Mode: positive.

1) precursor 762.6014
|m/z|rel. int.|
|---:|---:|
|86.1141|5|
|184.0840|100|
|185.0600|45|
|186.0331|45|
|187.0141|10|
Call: Tentative composition C42H85NO8P+. This scan alone may not settle the call. RT 24.9 min.

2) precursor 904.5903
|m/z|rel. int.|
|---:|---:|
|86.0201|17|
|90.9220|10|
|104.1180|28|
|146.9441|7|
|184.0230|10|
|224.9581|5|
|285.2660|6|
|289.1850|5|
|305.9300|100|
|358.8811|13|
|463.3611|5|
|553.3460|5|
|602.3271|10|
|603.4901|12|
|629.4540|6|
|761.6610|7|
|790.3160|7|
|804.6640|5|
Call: Tentative composition C47H87NO13P+. Some main peaks are unassigned, so the spectrum may be mixed. RT 24.9 min.

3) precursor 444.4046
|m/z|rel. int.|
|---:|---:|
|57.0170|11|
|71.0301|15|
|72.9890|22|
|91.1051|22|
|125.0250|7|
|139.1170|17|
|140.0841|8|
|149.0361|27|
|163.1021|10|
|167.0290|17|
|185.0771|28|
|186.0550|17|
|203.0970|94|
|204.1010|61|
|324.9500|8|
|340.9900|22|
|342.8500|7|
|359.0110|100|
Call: Tentative composition C26H54NO4+. Some main peaks are unassigned, so the spectrum may be mixed. RT 24.9 min.

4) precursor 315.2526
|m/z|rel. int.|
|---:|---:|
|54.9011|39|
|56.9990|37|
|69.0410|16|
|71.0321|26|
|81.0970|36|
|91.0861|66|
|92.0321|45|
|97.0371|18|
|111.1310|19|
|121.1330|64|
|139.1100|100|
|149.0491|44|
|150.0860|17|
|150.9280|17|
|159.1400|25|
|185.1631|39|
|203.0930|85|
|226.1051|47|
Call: Tentative composition C18H35O4+. This scan alone may not settle the call. Some main peaks are unassigned, so the spectrum may be mixed. RT 24.9 min.

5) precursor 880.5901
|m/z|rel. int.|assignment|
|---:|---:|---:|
|86.0590|23||
|104.0250|100||
|183.8780|14||
|184.2151|26||
|283.9531|28||
|306.8081|7||
|308.1071|91|C22H14NO+|
|310.1941|7||
|443.0700|9||
|498.1431|7||
|501.9620|10||
|502.4190|37||
|504.3600|34||
|520.3760|11|C27H55NO6P+|
|603.5710|20|C40H75O3+|
|604.4790|22||
|605.4650|48|C36H63NO6+•|
|605.7820|45||
Call: Tentative composition C45H87NO13P+. Another ion of the same compound would help confirm this. Confidence 0.85. RT 24.8 min.

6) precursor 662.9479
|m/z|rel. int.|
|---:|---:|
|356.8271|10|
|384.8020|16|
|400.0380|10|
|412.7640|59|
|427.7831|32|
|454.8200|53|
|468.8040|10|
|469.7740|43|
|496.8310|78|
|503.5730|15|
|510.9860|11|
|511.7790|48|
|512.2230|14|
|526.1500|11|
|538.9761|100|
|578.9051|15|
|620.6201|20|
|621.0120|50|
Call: Reads as inorganic or metal-containing ion. Confidence 0.65. RT 24.9 min.

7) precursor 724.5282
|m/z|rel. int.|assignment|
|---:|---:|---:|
|70.9750|9||
|81.0541|10||
|84.9881|7||
|95.0480|8|C6H7O+|
|97.1230|4||
|109.1181|5||
|123.1530|5||
|337.2740|100|C21H37O3+|
|388.3011|23||
|583.6500|37||
Call: Tentative composition C41H75NO7P+. Class: Glycerophospholipids. Confidence 0.87. RT 24.9 min.

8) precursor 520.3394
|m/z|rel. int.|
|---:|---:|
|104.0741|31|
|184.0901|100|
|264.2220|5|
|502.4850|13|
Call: Composition C26H51NO7P+; not identified further. This scan alone may not settle the call. RT 24.9 min.

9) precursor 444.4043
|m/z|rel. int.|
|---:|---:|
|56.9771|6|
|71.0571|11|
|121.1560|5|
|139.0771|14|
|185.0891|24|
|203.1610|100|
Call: Composition C26H54NO4+; not identified further. This scan alone may not settle the call. Some main peaks are unassigned, so the spectrum may be mixed. RT 24.8 min.

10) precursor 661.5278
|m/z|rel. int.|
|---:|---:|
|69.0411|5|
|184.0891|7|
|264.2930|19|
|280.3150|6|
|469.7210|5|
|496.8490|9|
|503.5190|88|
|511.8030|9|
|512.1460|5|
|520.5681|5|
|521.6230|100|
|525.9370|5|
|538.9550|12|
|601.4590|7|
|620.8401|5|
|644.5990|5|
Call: Composition C36H74N2O6P+; not identified further. This scan alone may not settle the call. Some main peaks are unassigned, so the spectrum may be mixed. RT 24.9 min.

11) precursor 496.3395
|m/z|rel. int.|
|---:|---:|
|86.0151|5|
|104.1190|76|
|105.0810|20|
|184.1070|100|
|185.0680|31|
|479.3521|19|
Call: Composition C24H51NO7P+; not identified further. This scan alone may not settle the call. Some main peaks are unassigned, so the spectrum may be mixed. RT 24.9 min.

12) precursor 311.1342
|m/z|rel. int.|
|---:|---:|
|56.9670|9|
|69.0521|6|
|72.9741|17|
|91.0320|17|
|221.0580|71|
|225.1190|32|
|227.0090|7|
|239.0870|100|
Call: Reads as siloxane background ion. This scan alone may not settle the call. Confidence 0.93. RT 24.9 min.

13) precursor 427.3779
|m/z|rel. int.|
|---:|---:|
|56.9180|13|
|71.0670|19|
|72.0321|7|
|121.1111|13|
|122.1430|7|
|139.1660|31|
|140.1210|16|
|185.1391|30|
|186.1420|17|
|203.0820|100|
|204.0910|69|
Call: Composition C26H51O4+; not identified further. This scan alone may not settle the call. Some main peaks are unassigned, so the spectrum may be mixed. RT 24.8 min.

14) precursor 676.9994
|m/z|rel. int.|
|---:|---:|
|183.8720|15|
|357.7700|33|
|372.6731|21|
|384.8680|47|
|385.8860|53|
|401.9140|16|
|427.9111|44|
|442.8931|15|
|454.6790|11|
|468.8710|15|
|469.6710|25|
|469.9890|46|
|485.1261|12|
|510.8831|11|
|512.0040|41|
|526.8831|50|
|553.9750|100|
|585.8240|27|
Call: Reads as inorganic or metal-containing ion. Confidence 0.65. RT 24.9 min.

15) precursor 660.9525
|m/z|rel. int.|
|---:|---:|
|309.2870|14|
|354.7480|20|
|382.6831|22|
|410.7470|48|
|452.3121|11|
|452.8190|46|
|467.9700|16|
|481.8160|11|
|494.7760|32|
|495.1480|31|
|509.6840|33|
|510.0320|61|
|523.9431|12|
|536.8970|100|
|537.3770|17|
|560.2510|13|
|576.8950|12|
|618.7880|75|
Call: Reads as inorganic or metal-containing ion. Confidence 0.65. RT 24.9 min.

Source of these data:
Organism: Homo sapiens
Instrument: Orbitrap Eclipse
Study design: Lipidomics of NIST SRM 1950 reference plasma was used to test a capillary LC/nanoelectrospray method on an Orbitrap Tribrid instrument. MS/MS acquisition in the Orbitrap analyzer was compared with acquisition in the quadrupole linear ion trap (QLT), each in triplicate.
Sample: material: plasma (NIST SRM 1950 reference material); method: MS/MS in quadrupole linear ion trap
Study: Maximizing MS/MS Acquisition for Lipidomics Using Capillary Separation and Orbitrap Tribrid Mass Spectrometer
MassIVE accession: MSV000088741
